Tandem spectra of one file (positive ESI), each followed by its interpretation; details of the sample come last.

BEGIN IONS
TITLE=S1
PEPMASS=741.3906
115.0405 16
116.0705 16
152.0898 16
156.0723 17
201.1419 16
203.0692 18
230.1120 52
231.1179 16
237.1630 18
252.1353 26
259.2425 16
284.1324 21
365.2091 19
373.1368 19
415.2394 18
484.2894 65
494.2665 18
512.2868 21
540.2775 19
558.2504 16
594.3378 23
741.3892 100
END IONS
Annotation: Fragments with one fitting formula: 116.0705 C5H10NO2+. Formula: undetermined. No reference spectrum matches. Retention time: 3.6 min.

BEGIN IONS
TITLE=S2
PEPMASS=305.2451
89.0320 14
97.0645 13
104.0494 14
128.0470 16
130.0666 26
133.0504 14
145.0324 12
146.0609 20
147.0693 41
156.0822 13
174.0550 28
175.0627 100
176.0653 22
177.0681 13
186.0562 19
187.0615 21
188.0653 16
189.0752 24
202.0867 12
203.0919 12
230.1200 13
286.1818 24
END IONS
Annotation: Tentative composition C18H34NaO2+. Another ion of the same compound would help confirm this. Some main peaks are unassigned, so the spectrum may be mixed. Retention time: 9.1 min.

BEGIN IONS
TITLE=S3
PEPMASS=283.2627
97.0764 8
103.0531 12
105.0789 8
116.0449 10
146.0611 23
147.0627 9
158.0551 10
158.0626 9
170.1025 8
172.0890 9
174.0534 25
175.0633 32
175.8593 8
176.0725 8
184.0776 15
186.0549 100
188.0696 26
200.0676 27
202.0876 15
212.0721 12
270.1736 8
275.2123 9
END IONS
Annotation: Tentative composition C18H35O2+. The call may need more than this one scan. Some main peaks are unassigned, so the spectrum may be mixed. Retention time: 12.1 min.

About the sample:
Organism listed for the study: Homo sapiens
Acquired on: maXis
Study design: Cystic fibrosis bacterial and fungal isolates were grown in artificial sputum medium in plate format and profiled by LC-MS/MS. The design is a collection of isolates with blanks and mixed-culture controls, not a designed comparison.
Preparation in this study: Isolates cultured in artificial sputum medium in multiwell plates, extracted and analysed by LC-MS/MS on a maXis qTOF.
Sample: material: culture; medium: artificial sputum medium
Project: CF Strains ASM Media
